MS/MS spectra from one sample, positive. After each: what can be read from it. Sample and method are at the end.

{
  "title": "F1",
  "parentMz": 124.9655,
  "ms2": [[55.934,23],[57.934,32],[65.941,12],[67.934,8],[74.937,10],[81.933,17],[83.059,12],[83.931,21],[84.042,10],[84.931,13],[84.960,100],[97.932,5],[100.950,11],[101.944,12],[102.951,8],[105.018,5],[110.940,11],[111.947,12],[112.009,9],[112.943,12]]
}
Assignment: Likely inorganic or metal-containing ion. RT 1654 s.

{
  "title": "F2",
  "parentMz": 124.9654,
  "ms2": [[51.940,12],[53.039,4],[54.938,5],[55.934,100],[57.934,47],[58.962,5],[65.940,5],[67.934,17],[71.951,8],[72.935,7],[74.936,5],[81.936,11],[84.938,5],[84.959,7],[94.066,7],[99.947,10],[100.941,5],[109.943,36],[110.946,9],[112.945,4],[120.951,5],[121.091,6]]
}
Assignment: Likely inorganic or metal-containing ion. RT 1653 s.

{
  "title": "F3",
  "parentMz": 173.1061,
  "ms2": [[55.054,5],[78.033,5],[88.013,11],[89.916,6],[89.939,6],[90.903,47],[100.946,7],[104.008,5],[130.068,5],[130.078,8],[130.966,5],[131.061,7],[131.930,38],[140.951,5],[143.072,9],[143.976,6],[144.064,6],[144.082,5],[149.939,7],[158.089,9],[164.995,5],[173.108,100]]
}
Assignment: Best ion formula, uncertain: C11H13N2+. This scan alone may not settle the call. RT 1649 s.

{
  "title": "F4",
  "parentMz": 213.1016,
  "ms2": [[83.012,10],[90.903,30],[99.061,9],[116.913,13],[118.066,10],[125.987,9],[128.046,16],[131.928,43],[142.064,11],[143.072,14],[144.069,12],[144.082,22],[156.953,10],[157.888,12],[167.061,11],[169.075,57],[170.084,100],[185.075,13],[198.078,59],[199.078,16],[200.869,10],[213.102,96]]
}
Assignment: C13H13N2O+; most likely C13H12N2O as [M+H]+. No structure assigned. RT 1652 s.

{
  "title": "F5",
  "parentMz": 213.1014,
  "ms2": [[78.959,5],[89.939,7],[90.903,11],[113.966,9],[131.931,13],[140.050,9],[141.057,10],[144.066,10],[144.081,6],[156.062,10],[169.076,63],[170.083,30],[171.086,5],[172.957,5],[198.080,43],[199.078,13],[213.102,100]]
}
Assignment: C13H13N2O+; most likely C13H12N2O as [M+H]+. No structure assigned. This scan alone may not settle the call. RT 1651 s.
Possible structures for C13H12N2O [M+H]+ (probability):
  0.32 Harmine, COc1ccc2c(c1)[nH]c1c(C)nccc12
  0.06 6-Methoxyharman, COc1ccc2[nH]c3c(C)nccc3c2c1
  0.05 7-methoxy-1-methyl-2H-pyrido[3,4-b]indole, COc1ccc2c3cc[nH]c(C)c-3nc2c1
  0.57 something else
Annotated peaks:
  140.050 C10H6N+ (C3H7NO lost)
  141.057 C10H7N+•
  144.081 C10H10N+ (C3H3NO lost)
  169.076 C11H9N2+ (C2H4O lost)
  170.083 C11H10N2+•
  198.080 C12H10N2O+•
  213.102 precursor

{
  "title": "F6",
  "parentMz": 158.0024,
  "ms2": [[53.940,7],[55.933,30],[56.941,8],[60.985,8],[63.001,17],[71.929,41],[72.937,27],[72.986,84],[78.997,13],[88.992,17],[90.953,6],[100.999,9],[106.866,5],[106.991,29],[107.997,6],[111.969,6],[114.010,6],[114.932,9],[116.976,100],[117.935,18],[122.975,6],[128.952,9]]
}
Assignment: Likely inorganic or metal-containing ion. RT 1656 s.

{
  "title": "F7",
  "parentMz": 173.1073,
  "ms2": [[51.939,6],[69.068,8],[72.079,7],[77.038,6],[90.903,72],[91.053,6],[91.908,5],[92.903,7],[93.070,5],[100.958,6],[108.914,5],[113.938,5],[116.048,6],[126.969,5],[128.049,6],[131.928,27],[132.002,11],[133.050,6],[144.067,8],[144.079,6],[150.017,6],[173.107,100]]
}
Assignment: Best ion formula, uncertain: C11H13N2+. This scan alone may not settle the call. Some main peaks are unassigned, so the spectrum may be mixed. RT 1650 s.

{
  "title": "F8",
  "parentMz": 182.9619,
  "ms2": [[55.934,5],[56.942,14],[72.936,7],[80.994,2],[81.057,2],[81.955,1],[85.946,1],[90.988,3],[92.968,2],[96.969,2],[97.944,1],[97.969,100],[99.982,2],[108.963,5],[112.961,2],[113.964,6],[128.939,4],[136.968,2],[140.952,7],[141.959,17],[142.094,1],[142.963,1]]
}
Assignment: Likely inorganic or metal-containing ion. RT 1654 s.

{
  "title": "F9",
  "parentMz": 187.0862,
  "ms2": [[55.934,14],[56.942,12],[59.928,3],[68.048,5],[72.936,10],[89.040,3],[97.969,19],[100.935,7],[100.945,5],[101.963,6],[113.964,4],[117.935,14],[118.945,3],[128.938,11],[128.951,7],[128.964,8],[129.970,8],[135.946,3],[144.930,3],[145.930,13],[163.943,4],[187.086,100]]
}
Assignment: No confident match or formula. RT 1652 s.

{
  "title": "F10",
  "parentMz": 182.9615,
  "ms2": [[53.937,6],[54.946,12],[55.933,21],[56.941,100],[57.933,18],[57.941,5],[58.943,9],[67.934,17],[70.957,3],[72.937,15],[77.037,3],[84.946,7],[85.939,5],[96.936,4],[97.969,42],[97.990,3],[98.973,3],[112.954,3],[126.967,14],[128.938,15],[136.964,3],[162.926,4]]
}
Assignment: Likely inorganic or metal-containing ion. RT 1649 s.

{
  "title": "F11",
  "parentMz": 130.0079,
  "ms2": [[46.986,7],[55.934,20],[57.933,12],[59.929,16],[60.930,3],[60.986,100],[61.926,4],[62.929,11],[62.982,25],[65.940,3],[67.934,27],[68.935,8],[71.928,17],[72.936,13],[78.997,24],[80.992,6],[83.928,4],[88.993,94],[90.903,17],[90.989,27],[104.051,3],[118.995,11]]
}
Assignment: Likely inorganic or metal-containing ion. This scan alone may not settle the call. RT 1657 s.

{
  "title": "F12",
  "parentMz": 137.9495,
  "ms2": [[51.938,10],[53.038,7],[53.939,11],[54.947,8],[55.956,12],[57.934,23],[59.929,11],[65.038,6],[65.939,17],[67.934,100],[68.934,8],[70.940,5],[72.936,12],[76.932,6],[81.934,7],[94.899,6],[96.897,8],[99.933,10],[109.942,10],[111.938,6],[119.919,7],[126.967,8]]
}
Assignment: Likely inorganic or metal-containing ion. RT 1649 s.

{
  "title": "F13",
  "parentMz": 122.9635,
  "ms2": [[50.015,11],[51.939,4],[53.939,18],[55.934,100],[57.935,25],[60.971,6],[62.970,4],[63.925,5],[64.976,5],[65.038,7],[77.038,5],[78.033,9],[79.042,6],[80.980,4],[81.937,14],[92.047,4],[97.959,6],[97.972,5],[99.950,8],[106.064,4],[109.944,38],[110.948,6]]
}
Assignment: Likely inorganic or metal-containing ion. RT 1658 s.

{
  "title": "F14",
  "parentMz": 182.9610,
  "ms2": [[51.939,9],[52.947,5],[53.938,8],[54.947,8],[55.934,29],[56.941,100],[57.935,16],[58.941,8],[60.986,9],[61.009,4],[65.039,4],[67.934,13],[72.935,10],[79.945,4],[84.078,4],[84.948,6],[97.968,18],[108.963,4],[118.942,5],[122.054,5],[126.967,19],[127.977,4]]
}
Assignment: Likely inorganic or metal-containing ion. RT 1655 s.

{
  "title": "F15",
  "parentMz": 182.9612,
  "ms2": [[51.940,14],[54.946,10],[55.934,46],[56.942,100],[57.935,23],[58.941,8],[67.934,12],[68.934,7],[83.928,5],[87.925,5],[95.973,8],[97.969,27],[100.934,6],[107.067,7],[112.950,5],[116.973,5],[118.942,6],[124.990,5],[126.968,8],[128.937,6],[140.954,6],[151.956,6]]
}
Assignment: Likely inorganic or metal-containing ion. RT 1654 s.

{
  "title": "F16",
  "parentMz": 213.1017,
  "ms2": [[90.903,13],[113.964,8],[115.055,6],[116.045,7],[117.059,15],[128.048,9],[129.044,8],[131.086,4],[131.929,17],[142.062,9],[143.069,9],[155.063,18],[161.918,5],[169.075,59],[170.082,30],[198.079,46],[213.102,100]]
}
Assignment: Composition C13H13N2O+; not identified further. This scan alone may not settle the call. RT 1651 s.

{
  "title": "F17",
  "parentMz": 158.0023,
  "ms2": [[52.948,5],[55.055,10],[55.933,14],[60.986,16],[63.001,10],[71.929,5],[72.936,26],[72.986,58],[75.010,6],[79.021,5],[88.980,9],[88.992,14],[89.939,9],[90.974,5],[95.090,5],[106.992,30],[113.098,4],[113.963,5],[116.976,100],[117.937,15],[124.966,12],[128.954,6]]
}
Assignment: Likely inorganic or metal-containing ion. RT 1656 s.

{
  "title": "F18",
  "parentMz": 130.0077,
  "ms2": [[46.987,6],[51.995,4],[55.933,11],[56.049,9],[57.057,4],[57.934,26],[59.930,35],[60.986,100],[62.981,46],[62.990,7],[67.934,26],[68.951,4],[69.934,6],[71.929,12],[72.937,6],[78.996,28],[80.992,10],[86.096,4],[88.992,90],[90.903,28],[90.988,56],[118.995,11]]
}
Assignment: Likely inorganic or metal-containing ion. This scan alone may not settle the call. RT 1656 s.

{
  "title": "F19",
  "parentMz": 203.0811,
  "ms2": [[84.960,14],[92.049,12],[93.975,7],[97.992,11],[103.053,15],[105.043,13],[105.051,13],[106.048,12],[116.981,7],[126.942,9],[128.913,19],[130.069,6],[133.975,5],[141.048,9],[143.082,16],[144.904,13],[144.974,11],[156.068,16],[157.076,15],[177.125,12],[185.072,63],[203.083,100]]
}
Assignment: C11H11N2O2+; most likely C11H10N2O2 as [M+H]+. No structure assigned. RT 1653 s.

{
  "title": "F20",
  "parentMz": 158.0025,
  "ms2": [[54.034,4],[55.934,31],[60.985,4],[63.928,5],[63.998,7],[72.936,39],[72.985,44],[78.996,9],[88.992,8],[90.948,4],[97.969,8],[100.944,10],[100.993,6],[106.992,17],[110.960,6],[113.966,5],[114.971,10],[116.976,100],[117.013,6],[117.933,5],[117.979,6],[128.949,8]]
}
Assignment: Likely inorganic or metal-containing ion. RT 1655 s.

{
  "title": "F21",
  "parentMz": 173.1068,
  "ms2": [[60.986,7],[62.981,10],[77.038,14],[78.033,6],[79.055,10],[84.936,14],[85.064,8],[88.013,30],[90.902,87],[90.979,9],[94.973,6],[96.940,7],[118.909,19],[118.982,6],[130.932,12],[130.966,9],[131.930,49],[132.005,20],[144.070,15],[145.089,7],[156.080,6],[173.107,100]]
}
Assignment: Best ion formula, uncertain: C11H13N2+. This scan alone may not settle the call. Some main peaks are unassigned, so the spectrum may be mixed. RT 1650 s.

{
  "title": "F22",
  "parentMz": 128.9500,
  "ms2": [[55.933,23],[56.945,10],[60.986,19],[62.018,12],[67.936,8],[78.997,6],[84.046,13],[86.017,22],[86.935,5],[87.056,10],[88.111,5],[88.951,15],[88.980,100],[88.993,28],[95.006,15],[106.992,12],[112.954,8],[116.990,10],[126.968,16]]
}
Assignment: Likely inorganic or metal-containing ion. RT 1655 s.

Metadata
Species: Pseudomonas aeruginosa
Instrument: timsTOF Pro
Run details: strain: isolate F2224; time: grown to OD600 about 2; extract: methanol; material: bacterial cell pellet; medium: LB medium; method: reversed-phase C18 LC-MS, ESI positive, timsTOF Pro
Data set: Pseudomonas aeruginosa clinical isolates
